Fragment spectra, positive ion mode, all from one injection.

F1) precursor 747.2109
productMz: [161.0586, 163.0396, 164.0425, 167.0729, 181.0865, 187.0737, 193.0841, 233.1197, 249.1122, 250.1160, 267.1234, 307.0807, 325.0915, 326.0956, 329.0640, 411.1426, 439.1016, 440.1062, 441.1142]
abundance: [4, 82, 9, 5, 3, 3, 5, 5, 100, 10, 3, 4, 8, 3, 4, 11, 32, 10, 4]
Ion formula probably C33H40NaO18+. tR 4.3 min.
Peak formulas, by exact mass: m/z 193.0841 C9H14NaO3+; m/z 249.1122 C14H17O4+; m/z 325.0915 C15H17O8+

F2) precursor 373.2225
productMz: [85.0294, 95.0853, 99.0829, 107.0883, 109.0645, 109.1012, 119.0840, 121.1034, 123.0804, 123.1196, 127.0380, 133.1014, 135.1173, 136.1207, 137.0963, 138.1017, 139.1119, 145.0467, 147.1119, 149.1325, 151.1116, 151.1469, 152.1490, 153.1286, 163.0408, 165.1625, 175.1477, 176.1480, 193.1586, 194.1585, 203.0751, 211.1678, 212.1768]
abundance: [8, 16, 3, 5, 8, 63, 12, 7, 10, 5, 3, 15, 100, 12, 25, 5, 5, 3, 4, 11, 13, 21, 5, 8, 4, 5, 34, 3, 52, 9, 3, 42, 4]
C19H33O7+; most likely C19H32O7 as [M+H]+. No structure assigned. tR 4.1 min.
Peak formulas, by exact mass: m/z 95.0853 C7H11+; m/z 109.0645 C7H9O+; m/z 109.1012 C8H13+; m/z 123.0804 C8H11O+; m/z 133.1014 C10H13+; m/z 135.1173 C10H15+; m/z 137.0963 C9H13O+; m/z 139.1119 C9H15O+; m/z 149.1325 C11H17+; m/z 151.1116 C10H15O+; m/z 175.1477 C13H19+; m/z 193.1586 C13H21O+
Ranked candidates for C19H32O7 [M+H]+: 12% CC1=CC(=O)CC(C)(C)C1CCC(C)OC1OC(CO)C(O)C(O)C1O; 88% not listed

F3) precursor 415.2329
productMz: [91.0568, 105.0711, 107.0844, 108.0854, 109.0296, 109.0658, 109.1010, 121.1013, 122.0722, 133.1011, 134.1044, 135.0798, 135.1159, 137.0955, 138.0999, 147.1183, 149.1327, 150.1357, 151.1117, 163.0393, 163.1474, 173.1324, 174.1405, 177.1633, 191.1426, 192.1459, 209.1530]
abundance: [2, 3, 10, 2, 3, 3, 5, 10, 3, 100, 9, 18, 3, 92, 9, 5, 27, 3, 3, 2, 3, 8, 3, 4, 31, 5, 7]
C21H35O8+; most likely C21H34O8 as [M+H]+. No structure assigned. A better scan would help confirm this. tR 4.5 min.
Peak formulas, by exact mass: m/z 109.1010 C8H13+; m/z 121.1013 C9H13+; m/z 133.1011 C10H13+; m/z 135.0798 C9H11O+; m/z 137.0955 C9H13O+; m/z 149.1327 C11H17+; m/z 173.1324 C13H17+; m/z 191.1426 C13H19O+; m/z 209.1530 C13H21O2+

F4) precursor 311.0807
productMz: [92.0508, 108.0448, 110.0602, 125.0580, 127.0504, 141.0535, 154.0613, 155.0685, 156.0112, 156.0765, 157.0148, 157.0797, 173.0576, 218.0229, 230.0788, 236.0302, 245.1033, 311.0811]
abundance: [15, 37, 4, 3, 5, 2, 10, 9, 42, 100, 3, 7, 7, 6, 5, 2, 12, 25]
[M+H]+ of C12H14N4O4S, probably Sulfadimethoxine, COc1cc(NS(=O)(=O)c2ccc(N)cc2)nc(OC)n1. tR 4.4 min.
Peak formulas, by exact mass: m/z 108.0448 C6H6NO+; m/z 127.0504 C5H7N2O2+; m/z 154.0613 C6H8N3O2+ (*Nc1cc(OC)nc(OC)n1); m/z 156.0112 C6H6NO2S+ (*S(=O)(=O)c1ccc(N)cc1); m/z 156.0765 C6H10N3O2+ (*Nc1cc(OC)nc(OC)n1); m/z 218.0229 C6H8N3O4S+ (*S(=O)(=O)Nc1cc(OC)nc(OC)n1); m/z 245.1033 C12H13N4O2+ loss of H2O2S; m/z 311.0811 C12H15N4O4S+ precursor
Ranked candidates for C12H14N4O4S [M+H]+: 79% Sulfadimethoxine, COc1cc(NS(=O)(=O)c2ccc(N)cc2)nc(OC)n1; 9% sulphamoprine, COc1cc(OC)nc(NS(=O)(=O)c2ccc(N)cc2)n1; 5% Sulfadoxine, COc1ncnc(NS(=O)(=O)c2ccc(N)cc2)c1OC; 7% not listed

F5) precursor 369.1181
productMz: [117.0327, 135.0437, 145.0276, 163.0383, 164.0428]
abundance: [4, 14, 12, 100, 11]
C17H21O9+; most likely C17H20O9 as [M+H]+. No structure assigned. tR 3.6 min.
Peak formulas, by exact mass: m/z 135.0437 C8H7O2+; m/z 145.0276 C9H5O2+
Ranked candidates for C17H20O9 [M+H]+: 30% Methyl chlorogenate, COC(=O)C1(O)CC(O)C(O)C(OC(=O)C=Cc2ccc(O)c(O)c2)C1; 11% Methyl-4-O-caffeoylquinate, COC(=O)C1(O)CC(O)C(OC(=O)C=Cc2ccc(O)c(O)c2)C(O)C1; 7% 3-O-caffeoyl-1-methylquinic acid, COC1(C(=O)O)CC(O)C(O)C(OC(=O)C=Cc2ccc(O)c(O)c2)C1; 3% COC1(C(=O)O)CC(O)C(OC(=O)C=Cc2ccc(O)c(O)c2)C(O)C1; 3% COC1(C(=O)O)CCC(OC(=O)C=Cc2ccc(O)c(O)c2)C(O)C1O; 46% not listed

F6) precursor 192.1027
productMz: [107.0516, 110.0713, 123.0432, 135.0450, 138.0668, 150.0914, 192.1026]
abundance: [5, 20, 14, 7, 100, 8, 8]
Ion formula probably C11H14NO2+. A better scan would help confirm this. tR 2.8 min.
Peak formulas, by exact mass: m/z 123.0432 C7H7O2+ loss of C4H7N; m/z 135.0450 C8H7O2+ loss of C3H7N; m/z 138.0668 C8H10O2+•; m/z 150.0914 C9H12NO+ loss of C2H2O; m/z 192.1026 C11H14NO2+ precursor

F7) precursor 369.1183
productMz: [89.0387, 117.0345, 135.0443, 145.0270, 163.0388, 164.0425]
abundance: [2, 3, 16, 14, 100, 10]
C17H21O9+; most likely C17H20O9 as [M+H]+. No structure assigned. tR 3.0 min.
Peak formulas, by exact mass: m/z 135.0443 C8H7O2+
Ranked candidates for C17H20O9 [M+H]+: 30% Methyl chlorogenate, COC(=O)C1(O)CC(O)C(O)C(OC(=O)C=Cc2ccc(O)c(O)c2)C1; 11% Methyl-4-O-caffeoylquinate, COC(=O)C1(O)CC(O)C(OC(=O)C=Cc2ccc(O)c(O)c2)C(O)C1; 7% 3-O-caffeoyl-1-methylquinic acid, COC1(C(=O)O)CC(O)C(O)C(OC(=O)C=Cc2ccc(O)c(O)c2)C1; 3% COC1(C(=O)O)CC(O)C(OC(=O)C=Cc2ccc(O)c(O)c2)C(O)C1; 3% COC1(C(=O)O)CCC(OC(=O)C=Cc2ccc(O)c(O)c2)C(O)C1O; 46% not listed

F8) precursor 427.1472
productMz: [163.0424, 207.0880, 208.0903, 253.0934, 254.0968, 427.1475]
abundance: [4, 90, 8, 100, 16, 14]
Ranked ion formulas (unconfirmed): C18H27N4O4S2+ (100% of fragment height). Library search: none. tR 2.9 min.

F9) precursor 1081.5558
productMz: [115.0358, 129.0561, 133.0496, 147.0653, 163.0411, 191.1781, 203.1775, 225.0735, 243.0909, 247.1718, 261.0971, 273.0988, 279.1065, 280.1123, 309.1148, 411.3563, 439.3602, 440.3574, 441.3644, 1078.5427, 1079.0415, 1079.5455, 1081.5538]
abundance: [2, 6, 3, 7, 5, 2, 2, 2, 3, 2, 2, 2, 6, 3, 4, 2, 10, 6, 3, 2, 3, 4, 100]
Ion formula probably C53H86NaO21+. This ion alone may not settle the call. tR 5.5 min.

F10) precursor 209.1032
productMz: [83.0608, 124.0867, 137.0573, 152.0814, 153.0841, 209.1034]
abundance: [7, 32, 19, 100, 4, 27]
[M+H]+ of C9H12N4O2; best candidate, uncertain: 8-methylcaffeine, Cc1nc2c(c(=O)n(C)c(=O)n2C)n1C. tR 3.1 min.
Peak formulas, by exact mass: m/z 83.0608 C4H7N2+; m/z 124.0867 C6H10N3+ loss of C3H3NO2; m/z 152.0814 C7H10N3O+ loss of C2H3NO; m/z 209.1034 C9H13N4O2+ precursor
Ranked candidates for C9H12N4O2 [M+H]+: 65% 8-methylcaffeine, Cc1nc2c(c(=O)n(C)c(=O)n2C)n1C; 35% not listed

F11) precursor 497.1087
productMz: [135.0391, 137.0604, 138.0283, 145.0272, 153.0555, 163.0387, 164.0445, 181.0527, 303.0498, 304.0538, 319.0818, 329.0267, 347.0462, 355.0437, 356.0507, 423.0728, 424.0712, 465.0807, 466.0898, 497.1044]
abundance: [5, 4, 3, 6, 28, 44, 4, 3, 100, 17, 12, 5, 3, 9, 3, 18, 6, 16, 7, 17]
No formula scored well. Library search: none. tR 4.7 min.

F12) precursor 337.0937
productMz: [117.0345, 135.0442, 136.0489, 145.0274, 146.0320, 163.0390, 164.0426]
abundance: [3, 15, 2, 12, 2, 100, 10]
C16H17O8+; most likely C16H16O8 as [M+H]+. No structure assigned. tR 3.3 min.
Peak formulas, by exact mass: m/z 135.0442 C8H7O2+
Ranked candidates for C16H16O8 [M+H]+: 14% Dactylifric acid, O=C(C=Cc1ccc(O)c(O)c1)OC1C=C(C(=O)O)CC(O)C1O; 9% 3-Caffeoylquinic acid lactone, O=C(C=Cc1ccc(O)c(O)c1)OC1CC2(O)CC(OC2=O)C1O; 7% 4-o-caffeoylshikimic acid, O=C(C=Cc1ccc(O)c(O)c1)OC1C(O)C=C(C(=O)O)CC1O; 5% O=C(C=Cc1ccc(O)c(O)c1)OC12CC(O)C(O)C(C1)OC2=O; 65% not listed

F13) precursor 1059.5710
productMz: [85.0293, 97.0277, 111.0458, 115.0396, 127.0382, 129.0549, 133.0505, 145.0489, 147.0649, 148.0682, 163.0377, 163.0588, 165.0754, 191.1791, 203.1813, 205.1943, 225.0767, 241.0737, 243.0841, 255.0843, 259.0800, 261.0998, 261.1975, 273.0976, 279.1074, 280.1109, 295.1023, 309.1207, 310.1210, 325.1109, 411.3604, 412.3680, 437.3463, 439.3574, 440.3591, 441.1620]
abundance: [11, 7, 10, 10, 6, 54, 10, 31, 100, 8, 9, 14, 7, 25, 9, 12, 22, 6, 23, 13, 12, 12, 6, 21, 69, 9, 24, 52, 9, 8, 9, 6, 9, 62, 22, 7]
C53H87O21+; most likely C53H86O21 as [M+H]+. No structure assigned. tR 5.3 min.
Peak formulas, by exact mass: m/z 85.0293 C4H5O2+; m/z 97.0277 C5H5O2+; m/z 115.0396 C5H7O3+; m/z 127.0382 C6H7O3+; m/z 129.0549 C6H9O3+; m/z 133.0505 C5H9O4+; m/z 145.0489 C6H9O4+; m/z 147.0649 C6H11O4+; m/z 165.0754 C6H13O5+; m/z 191.1791 C14H23+; m/z 205.1943 C15H25+; m/z 225.0767 C11H13O5+; m/z 273.0976 C12H17O7+; m/z 279.1074 C11H19O8+; m/z 295.1023 C11H19O9+; m/z 437.3463 C23H49O7+; m/z 439.3574 C30H47O2+
Ranked candidates for C53H86O21 [M+H]+: 12% Pulchinenoside E2, CC1OC(OC2C(OC3CCC4(C)C(CCC5(C)C4CC=C4C6CC(C)(C)CCC6(C(=O)O)CCC45C)C3(C)C)OCC(O)C2O)C(O)C(OC2OC(CO)C(OC3OC(CO)C(O)C(O)C3O)C(O)C2O)C1O; 6% CC1OC(OC2C(OC3C(OC4CCC5(C)C(CCC6(C)C5CC=C5C7CC(C)(C)CCC7(C(=O)OC7OC(CO)C(O)C(O)C7O)CCC56C)C4(C)C)OCC(O)C3O)OC(CO)C(O)C2O)C(O)C(O)C1O; 82% not listed

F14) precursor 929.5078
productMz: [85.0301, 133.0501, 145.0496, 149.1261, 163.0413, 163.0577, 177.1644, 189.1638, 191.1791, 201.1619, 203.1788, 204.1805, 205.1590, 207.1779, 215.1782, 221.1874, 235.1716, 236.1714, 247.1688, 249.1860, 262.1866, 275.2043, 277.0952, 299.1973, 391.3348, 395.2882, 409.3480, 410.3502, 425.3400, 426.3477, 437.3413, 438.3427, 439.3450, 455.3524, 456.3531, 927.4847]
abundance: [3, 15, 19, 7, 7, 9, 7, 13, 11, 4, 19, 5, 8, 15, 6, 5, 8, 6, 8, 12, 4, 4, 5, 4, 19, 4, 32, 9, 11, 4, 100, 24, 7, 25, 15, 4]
C47H77O18+; most likely C47H76O18 as [M+H]+. No structure assigned. tR 5.2 min.
Peak formulas, by exact mass: m/z 133.0501 C5H9O4+; m/z 145.0496 C6H9O4+; m/z 177.1644 C13H21+; m/z 189.1638 C14H21+; m/z 191.1791 C14H23+; m/z 203.1788 C15H23+; m/z 205.1590 C14H21O+; m/z 247.1688 C16H23O2+; m/z 391.3348 C29H43+; m/z 409.3480 C29H45O+; m/z 425.3400 C29H45O2+; m/z 437.3413 C30H45O2+; m/z 455.3524 C30H47O3+
Ranked candidates for C47H76O18 [M+H]+: 4% Medicoside F, CC1(C)CCC2(C(=O)OC3OC(CO)C(O)C(O)C3O)CCC3(C)C(=CCC4C5(C)CCC(OC6OCC(O)C(O)C6OC6OC(CO)C(O)C(O)C6O)C(C)(CO)C5CCC43C)C2C1; 4% CC1(C)CCC2(C(=O)O)CCC3(C)C(=CCC4C5(C)CCC(OC6OCC(O)C(O)C6OC6OC(CO)C(O)C(OC7OC(CO)C(O)C(O)C7O)C6O)C(C)(CO)C5CCC43C)C2C1; 4% CC1(C)CCC2(C(=O)O)CCC3(C)C(=CCC4C5(C)CCC(OC6OCC(OC7OC(CO)C(OC8OC(CO)C(O)C(O)C8O)C(O)C7O)C(O)C6O)C(C)(CO)C5CCC43C)C2C1; 88% not listed

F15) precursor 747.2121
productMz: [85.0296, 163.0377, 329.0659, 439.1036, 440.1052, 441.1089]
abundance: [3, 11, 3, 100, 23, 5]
Ranked ion formulas (unconfirmed): C34H36N4NaO14+ (93% of fragment height). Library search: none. tR 4.2 min.

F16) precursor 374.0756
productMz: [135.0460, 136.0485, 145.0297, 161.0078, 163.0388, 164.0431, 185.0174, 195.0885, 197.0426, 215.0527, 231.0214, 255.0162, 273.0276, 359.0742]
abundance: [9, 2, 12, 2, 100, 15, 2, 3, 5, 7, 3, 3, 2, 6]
No formula scored well. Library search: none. tR 2.2 min.

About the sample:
Source given for the study: food fermentation metagenome
Acquired on: maXis
Extract: ethanol
Method: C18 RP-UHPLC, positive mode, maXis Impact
Title: GFOP - Food - Plate6 chocolate tea egg
Repository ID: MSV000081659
